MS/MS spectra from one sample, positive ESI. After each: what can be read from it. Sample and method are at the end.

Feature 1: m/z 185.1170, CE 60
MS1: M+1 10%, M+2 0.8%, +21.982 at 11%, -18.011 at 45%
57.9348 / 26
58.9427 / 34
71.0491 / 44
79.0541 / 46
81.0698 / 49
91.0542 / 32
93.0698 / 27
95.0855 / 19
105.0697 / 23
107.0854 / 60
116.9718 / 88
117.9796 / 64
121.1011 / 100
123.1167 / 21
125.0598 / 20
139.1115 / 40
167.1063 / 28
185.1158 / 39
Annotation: Likely formula C10H16O3 ([M+H]+, ion C10H17O3+). Estimated probability 0.88. RT 4.3 min.
Peaks: m/z 185.1158 C10H17O3+ precursor; m/z 167.1063 C10H15O2+ (loss of H2O); m/z 139.1115 C9H15O+ (loss of CH2O2); m/z 125.0598 C7H9O2+ (loss of C3H8O); m/z 123.1167 C9H15+ (loss of CH2O3); m/z 121.1011 C9H13+ (loss of CH2O2 + H2O); m/z 107.0854 C8H11+ (loss of C2H6O3); m/z 105.0697 C8H9+ (loss of C2H8O3); m/z 95.0855 C7H11+ (loss of C3H6O3); m/z 93.0698 C7H9+ (loss of C3H8O3); m/z 91.0542 C7H7+ (loss of C3H10O3); m/z 81.0698 C6H9+; m/z 79.0541 C6H7+; m/z 71.0491 C4H7O+

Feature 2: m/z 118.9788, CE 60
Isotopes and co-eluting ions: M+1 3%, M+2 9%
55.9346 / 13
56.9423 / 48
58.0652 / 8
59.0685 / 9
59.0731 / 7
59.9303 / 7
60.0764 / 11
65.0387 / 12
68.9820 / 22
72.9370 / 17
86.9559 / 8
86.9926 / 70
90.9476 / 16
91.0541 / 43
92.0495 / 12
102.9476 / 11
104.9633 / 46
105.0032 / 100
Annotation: Likely iron adduct ion: FeC2H7O2+. Estimated probability 0.97. RT 4.4 min.

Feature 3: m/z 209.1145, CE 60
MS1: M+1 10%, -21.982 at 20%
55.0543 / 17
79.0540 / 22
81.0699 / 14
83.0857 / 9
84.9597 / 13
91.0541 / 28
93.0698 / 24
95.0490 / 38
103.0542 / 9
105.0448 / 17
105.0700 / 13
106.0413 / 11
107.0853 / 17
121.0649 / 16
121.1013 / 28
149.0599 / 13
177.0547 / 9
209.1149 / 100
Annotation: Likely formula C10H18O3 ([M+Na]+, ion C10H18NaO3+). Estimated probability 0.72. RT 4.4 min.
Candidates for C10H18O3 [M+Na]+, with the chance of each: Epomediol, CC1(C)OC2(C)C(O)CC1CC2O, p=0.13; none of these, p=0.87
Peaks: m/z 209.1149 C10H18NaO3+ precursor; m/z 121.1013 C9H13+ (loss of CH5NaO3); m/z 121.0649 C8H9O+ (loss of C2H9NaO2); m/z 107.0853 C8H11+; m/z 105.0700 C8H9+; m/z 103.0542 C8H7+; m/z 95.0490 C6H7O+; m/z 93.0698 C7H9+; m/z 91.0541 C7H7+; m/z 83.0857 C6H11+; m/z 81.0699 C6H9+; m/z 79.0540 C6H7+; m/z 55.0543 C4H7+

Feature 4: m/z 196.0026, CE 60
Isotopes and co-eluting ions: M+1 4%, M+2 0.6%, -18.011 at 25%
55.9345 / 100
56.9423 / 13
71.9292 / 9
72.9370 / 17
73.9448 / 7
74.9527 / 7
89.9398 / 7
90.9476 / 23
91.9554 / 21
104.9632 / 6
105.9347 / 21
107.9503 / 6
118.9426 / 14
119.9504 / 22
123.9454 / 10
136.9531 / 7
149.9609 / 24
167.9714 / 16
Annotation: Likely inorganic or metal-containing ion. Estimated probability 0.80. RT 4.4 min.

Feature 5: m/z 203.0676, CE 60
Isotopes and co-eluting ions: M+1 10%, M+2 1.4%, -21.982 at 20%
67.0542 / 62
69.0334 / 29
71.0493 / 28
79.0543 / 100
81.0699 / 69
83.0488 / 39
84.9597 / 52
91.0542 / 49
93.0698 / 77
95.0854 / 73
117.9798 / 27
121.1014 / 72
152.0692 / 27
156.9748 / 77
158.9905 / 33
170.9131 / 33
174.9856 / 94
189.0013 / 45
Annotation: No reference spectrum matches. No formula scored well. By mass alone: 95.0854 C7H11+, 93.0698 C7H9+, 91.0542 C7H7+, 83.0488 C5H7O+, 81.0699 C6H9+, 79.0543 C6H7+, 71.0493 C4H7O+, 69.0334 C4H5O+, 67.0542 C5H7+. Possible markers: 91.0542 (benzyl or tropylium). RT 4.4 min.

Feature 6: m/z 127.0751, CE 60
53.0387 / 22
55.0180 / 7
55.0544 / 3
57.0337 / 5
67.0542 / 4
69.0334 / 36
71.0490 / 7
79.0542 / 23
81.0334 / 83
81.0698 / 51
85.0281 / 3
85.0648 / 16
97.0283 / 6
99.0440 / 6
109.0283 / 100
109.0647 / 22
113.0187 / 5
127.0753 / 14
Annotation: The ion is C7H11O2+. Estimated probability 0.99. The spectrum may be mixed. RT 4.4 min.
Peaks: m/z 127.0753 C7H11O2+ precursor; m/z 109.0647 C7H9O+ (loss of H2O); m/z 99.0440 C5H7O2+ (loss of C2H4); m/z 97.0283 C5H5O2+ (loss of C2H6); m/z 85.0648 C5H9O+ (loss of C2H2O); m/z 81.0698 C6H9+ (loss of CH2O2); m/z 81.0334 C5H5O+ (loss of C2H6O); m/z 79.0542 C6H7+ (loss of CH4O2); m/z 71.0490 C4H7O+ (loss of C3H4O); m/z 69.0334 C4H5O+ (loss of C3H6O); m/z 67.0542 C5H7+ (loss of C2H4O2); m/z 57.0337 C3H5O+ (loss of C4H6O); m/z 55.0180 C3H3O+ (loss of C4H8O); m/z 53.0387 C4H5+ (loss of C3H6O2)

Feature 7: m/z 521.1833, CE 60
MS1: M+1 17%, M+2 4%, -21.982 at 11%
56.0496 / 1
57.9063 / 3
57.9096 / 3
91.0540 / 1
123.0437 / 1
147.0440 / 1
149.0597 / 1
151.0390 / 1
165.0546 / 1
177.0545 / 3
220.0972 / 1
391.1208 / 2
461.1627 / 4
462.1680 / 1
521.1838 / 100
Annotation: Likely formula C20H34O14 ([M+Na]+, ion C20H34NaO14+). Likely class: Organooxygen compounds. Estimated probability 0.89. RT 4.4 min.
Peaks: m/z 521.1838 C20H34NaO14+ precursor; m/z 461.1627 C18H30NaO12+ (loss of C2H4O2); m/z 391.1208 C14H24NaO11+; m/z 177.0545 C10H9O3+; m/z 165.0546 C9H9O3+; m/z 151.0390 C8H7O3+; m/z 149.0597 C9H9O2+; m/z 147.0440 C9H7O2+; m/z 123.0437 C7H7O2+; m/z 91.0540 C7H7+

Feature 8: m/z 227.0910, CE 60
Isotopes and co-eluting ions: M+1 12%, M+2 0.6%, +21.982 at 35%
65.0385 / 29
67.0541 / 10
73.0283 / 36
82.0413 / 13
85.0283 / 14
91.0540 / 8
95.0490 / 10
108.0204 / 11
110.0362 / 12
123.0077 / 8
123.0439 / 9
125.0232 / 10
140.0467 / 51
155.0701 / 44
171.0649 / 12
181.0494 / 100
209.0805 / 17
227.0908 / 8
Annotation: Tentatively COc1cc(C(=O)CCO)cc(OC)c1O (C11H14O5, [M+H]+). Likely class: Organooxygen compounds. Estimated probability 0.58. RT 4.5 min.
Candidates for C11H14O5 [M+H]+, with the chance of each: COc1cc(C(=O)CCO)cc(OC)c1O, p=0.58; none of these, p=0.42
Peaks: m/z 227.0908 C11H15O5+ precursor; m/z 209.0805 C11H13O4+ (loss of H2O); m/z 181.0494 C9H9O4+ (loss of C2H6O); m/z 171.0649 C8H11O4+ (loss of C3H4O); m/z 155.0701 C8H11O3+ (loss of C3H4O2); m/z 140.0467 C7H8O3+•; m/z 125.0232 C6H5O3+; m/z 123.0439 C7H7O2+; m/z 110.0362 C6H6O2+•; m/z 108.0204 C6H4O2+•; m/z 95.0490 C6H7O+; m/z 91.0540 C7H7+; m/z 85.0283 C4H5O2+; m/z 73.0283 C3H5O2+; m/z 67.0541 C5H7+; m/z 65.0385 C5H5+

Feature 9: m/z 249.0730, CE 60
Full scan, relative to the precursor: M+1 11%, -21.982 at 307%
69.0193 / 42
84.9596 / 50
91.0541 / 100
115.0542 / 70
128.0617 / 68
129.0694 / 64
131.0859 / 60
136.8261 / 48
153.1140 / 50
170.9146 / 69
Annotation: Tentatively COc1cc(C(=O)CCO)cc(OC)c1O (C11H14O5, [M+Na]+). Likely class: Organooxygen compounds. This ion alone may not settle the call. Estimated probability 0.61. RT 4.5 min.
Peaks: m/z 131.0859 C10H11+; m/z 129.0694 C10H9+; m/z 128.0617 C10H8+•; m/z 115.0542 C9H7+; m/z 91.0541 C7H7+

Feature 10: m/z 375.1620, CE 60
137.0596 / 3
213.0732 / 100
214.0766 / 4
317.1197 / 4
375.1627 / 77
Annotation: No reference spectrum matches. Tentative formulas, best first: C15H28NaO9+, score 0.54; C21H27O4S+, score 0.20. Top candidate: [M+Na]+ of C15H28O9. The spectrum may be mixed. RT 4.5 min.

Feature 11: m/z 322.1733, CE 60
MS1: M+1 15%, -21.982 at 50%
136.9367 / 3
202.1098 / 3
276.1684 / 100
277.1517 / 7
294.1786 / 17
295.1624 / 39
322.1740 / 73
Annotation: Likely formula C14H25N3O4 ([M+Na]+, ion C14H25N3NaO4+). Estimated probability 0.70. RT 4.5 min.
Peaks: m/z 322.1740 C14H25N3NaO4+ precursor; m/z 295.1624 C13H24N2NaO4+ (loss of HCN); m/z 294.1786 C13H25N3NaO3+ (loss of CO); m/z 277.1517 C13H22N2NaO3+ (loss of CH3NO); m/z 276.1684 C13H23N3NaO2+ (loss of CH2O2)

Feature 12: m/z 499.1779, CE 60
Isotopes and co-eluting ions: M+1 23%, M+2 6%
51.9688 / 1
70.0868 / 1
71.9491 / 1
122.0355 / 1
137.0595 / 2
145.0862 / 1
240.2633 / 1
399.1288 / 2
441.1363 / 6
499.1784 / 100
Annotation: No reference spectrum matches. Tentative formulas, best first: C21H32NaO12+, score 0.54. Top candidate: [M+Na]+ of C21H32O12. Assuming C21H32NaO12+: main product ions: 441.1363 C18H26NaO11+, 399.1288 C18H23O10+, 145.0862 C7H13O3+, 137.0595 C8H9O2+. RT 4.5 min.

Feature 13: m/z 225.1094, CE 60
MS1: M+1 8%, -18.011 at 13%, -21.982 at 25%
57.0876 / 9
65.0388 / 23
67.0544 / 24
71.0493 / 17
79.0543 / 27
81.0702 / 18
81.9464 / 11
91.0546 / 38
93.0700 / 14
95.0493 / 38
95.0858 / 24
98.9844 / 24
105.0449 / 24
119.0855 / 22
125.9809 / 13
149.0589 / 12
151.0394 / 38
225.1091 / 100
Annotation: Likely formula C10H18O4 ([M+Na]+, ion C10H18NaO4+). This scan alone may not settle the call. Estimated probability 0.88. RT 4.5 min.
Peaks: m/z 225.1091 C10H18NaO4+ precursor; m/z 119.0855 C9H11+; m/z 95.0858 C7H11+; m/z 95.0493 C6H7O+; m/z 93.0700 C7H9+; m/z 91.0546 C7H7+; m/z 81.0702 C6H9+; m/z 79.0543 C6H7+; m/z 71.0493 C4H7O+; m/z 67.0544 C5H7+; m/z 65.0388 C5H5+

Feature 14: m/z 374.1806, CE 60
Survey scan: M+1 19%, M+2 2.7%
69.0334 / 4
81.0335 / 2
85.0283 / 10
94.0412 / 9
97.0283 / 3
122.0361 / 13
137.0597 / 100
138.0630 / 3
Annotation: [M+NH4]+ of C17H24O8; a weak lead is Zingerone I(2)-glucopyranoside, COc1cc(CCC(C)=O)ccc1OC1OC(CO)C(O)C(O)C1O or something close to it. Likely class: Organooxygen compounds. Estimated probability 0.67. RT 4.5 min.
Candidates for C17H24O8 [M+NH4]+, with the chance of each: Zingerone I(2)-glucopyranoside, COc1cc(CCC(C)=O)ccc1OC1OC(CO)C(O)C(O)C1O, p=0.67; none of these, p=0.33
Peaks: m/z 137.0597 C8H9O2+; m/z 122.0361 C7H6O2+•; m/z 85.0283 C4H5O2+; m/z 69.0334 C4H5O+

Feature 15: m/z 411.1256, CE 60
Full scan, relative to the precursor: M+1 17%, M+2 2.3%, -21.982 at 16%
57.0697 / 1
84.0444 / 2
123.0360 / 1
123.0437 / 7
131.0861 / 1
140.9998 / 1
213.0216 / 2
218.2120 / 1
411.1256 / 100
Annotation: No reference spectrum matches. Tentative formulas, best first: C25H20N2O2P+, score 0.18. By mass alone: 123.0437 C7H7O2+, 84.0444 C4H6NO+, 57.0697 C4H9+. Possible markers: 84.0444 (glutamate or glutamine fragment). RT 4.5 min.

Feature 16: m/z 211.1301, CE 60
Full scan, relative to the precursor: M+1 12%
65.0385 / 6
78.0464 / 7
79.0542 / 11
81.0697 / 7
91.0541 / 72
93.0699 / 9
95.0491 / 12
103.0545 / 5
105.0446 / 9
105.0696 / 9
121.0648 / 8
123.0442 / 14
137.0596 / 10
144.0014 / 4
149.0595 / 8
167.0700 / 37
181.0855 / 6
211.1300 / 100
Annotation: Tentative composition C10H20NaO3+. Estimated probability 0.89. RT 4.5 min.
Peaks: m/z 211.1300 C10H20NaO3+ precursor; m/z 105.0696 C8H9+; m/z 95.0491 C6H7O+; m/z 93.0699 C7H9+; m/z 91.0541 C7H7+; m/z 81.0697 C6H9+; m/z 79.0542 C6H7+; m/z 65.0385 C5H5+

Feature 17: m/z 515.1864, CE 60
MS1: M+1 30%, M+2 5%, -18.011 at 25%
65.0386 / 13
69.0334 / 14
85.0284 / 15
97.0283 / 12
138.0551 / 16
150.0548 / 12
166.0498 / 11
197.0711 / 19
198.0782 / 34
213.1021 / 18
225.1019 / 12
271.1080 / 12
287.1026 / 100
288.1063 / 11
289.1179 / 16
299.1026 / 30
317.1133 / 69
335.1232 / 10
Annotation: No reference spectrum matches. Tentative formulas, best first: C22H31N2O12+, score 0.69. Top candidate: [M+H]+ of C22H30N2O12. Assuming C22H31N2O12+: fragments: 335.1232 C16H19N2O6+, 317.1133 C16H17N2O5+, 289.1179 C15H17N2O4+, 287.1026 C15H15N2O4+, 271.1080 C15H15N2O3+, 225.1019 C14H13N2O+, 213.1021 C13H13N2O+, 197.0711 C12H9N2O+, 166.0498 C8H8NO3+, 150.0548 C8H8NO2+, 138.0551 C7H8NO2+, 97.0283 C5H5O2+, 85.0284 C4H5O2+, 69.0334 C4H5O+, 65.0386 C5H5+. Losses from the precursor: C6H12O6 to 335.1232. RT 4.5 min.

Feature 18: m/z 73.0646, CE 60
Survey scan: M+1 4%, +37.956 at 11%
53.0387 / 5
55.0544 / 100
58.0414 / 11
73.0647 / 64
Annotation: Likely formula C4H8O ([M+H]+, ion C4H9O+). Likely class: Organooxygen compounds. Estimated probability 0.95. RT 4.6 min.
Candidates for C4H8O [M+H]+, with the chance of each: Butanone, CCC(C)=O, p=0.30; 2-methylpropanal, CC(C)C=O, p=0.11; none of these, p=0.59
Peaks: m/z 73.0647 C4H9O+ precursor; m/z 55.0544 C4H7+ (loss of H2O)

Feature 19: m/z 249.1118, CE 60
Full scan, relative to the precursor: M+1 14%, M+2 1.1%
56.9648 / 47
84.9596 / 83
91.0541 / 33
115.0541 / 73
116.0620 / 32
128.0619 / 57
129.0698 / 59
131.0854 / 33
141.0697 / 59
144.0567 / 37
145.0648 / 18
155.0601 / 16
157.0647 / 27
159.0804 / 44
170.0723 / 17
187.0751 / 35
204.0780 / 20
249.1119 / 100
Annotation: The ion is C14H17O4+. Estimated probability 1.00. RT 4.6 min.
Peaks: m/z 249.1119 C14H17O4+ precursor; m/z 204.0780 C12H12O3+•; m/z 187.0751 C12H11O2+ (loss of C2H6O2); m/z 170.0723 C12H10O+•; m/z 159.0804 C11H11O+ (loss of C3H6O3); m/z 157.0647 C11H9O+ (loss of C3H8O3); m/z 145.0648 C10H9O+; m/z 144.0567 C10H8O+•; m/z 141.0697 C11H9+; m/z 131.0854 C10H11+; m/z 129.0698 C10H9+; m/z 128.0619 C10H8+•; m/z 116.0620 C9H8+•; m/z 115.0541 C9H7+; m/z 91.0541 C7H7+

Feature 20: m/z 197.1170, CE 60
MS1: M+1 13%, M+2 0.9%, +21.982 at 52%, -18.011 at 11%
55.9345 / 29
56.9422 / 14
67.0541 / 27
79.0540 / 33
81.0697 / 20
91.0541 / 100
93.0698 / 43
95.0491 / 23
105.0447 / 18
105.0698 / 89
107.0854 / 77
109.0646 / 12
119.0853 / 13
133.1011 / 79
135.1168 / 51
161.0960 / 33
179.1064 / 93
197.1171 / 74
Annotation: [M+H]+ of C11H16O3, probably Loliolide, CC1(C)CC(O)CC2(C)OC(=O)C=C12. Estimated probability 0.85. RT 4.6 min.
Candidates for C11H16O3 [M+H]+, with the chance of each: Loliolide, CC1(C)CC(O)CC2(C)OC(=O)C=C12, p=0.85; none of these, p=0.15
Peaks: m/z 197.1171 C11H17O3+ precursor; m/z 179.1064 C11H15O2+ (loss of H2O); m/z 161.0960 C11H13O+ (loss of 2 H2O); m/z 135.1168 C10H15+ (loss of CH2O3); m/z 133.1011 C10H13+ (loss of CH2O2 + H2O); m/z 119.0853 C9H11+ (loss of C2H6O3); m/z 109.0646 C7H9O+ (loss of C4H8O2); m/z 107.0854 C8H11+ (loss of C3H6O3); m/z 105.0698 C8H9+ (loss of C3H8O3); m/z 95.0491 C6H7O+; m/z 93.0698 C7H9+; m/z 91.0541 C7H7+; m/z 81.0697 C6H9+; m/z 79.0540 C6H7+; m/z 67.0541 C5H7+

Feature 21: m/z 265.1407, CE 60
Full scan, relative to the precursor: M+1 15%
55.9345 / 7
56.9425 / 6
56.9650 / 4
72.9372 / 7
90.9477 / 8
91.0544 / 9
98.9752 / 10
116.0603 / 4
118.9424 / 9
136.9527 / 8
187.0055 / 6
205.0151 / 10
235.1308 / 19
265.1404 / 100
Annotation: The ion is C13H22NaO4+. This ion alone may not settle the call. RT 4.6 min.

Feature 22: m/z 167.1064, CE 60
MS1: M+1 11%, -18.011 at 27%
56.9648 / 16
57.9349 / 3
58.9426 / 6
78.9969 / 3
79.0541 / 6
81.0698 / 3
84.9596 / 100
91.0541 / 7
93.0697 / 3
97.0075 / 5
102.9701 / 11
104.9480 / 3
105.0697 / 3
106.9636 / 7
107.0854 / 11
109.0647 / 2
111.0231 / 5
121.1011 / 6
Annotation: Likely formula C10H14O2 ([M+H]+, ion C10H15O2+). Some main peaks are unassigned, so the spectrum may be mixed. RT 4.6 min.

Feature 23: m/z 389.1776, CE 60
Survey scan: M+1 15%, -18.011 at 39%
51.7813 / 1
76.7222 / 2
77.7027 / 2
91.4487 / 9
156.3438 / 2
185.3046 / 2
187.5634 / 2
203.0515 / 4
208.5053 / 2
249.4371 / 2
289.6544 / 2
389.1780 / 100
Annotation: The ion is C16H30NaO9+. This scan alone may not settle the call. RT 4.6 min.

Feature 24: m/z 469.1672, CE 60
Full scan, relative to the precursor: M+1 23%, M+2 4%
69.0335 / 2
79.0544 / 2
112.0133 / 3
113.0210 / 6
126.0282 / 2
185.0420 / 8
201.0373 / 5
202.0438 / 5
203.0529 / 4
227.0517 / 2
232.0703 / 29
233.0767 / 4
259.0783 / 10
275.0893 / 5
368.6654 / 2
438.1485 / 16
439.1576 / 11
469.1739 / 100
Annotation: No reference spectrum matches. No formula scored well. Losses from the precursor: CH2O to 439.1576. By mass alone: 79.0544 C6H7+, 69.0335 C4H5O+. RT 4.6 min.

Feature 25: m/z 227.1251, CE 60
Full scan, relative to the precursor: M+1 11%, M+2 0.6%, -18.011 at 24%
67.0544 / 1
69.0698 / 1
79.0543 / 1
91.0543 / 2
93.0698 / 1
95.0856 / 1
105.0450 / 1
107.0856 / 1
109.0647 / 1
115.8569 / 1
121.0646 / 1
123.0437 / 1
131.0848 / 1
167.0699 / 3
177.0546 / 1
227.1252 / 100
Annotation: The ion is C10H20NaO4+. This ion alone may not settle the call. Estimated probability 0.90. RT 4.7 min.
Peaks: m/z 227.1252 C10H20NaO4+ precursor; m/z 131.0848 C10H11+ (loss of H9NaO4); m/z 121.0646 C8H9O+; m/z 109.0647 C7H9O+; m/z 107.0856 C8H11+; m/z 95.0856 C7H11+; m/z 93.0698 C7H9+; m/z 91.0543 C7H7+; m/z 79.0543 C6H7+; m/z 69.0698 C5H9+; m/z 67.0544 C5H7+

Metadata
Species: Quercus ilex
Instrument: Thermo Q Exactive Orbitrap
Treatment: control (watered, not inoculated)
Method: positive mode
Material: leaf
Time: day 12
Sample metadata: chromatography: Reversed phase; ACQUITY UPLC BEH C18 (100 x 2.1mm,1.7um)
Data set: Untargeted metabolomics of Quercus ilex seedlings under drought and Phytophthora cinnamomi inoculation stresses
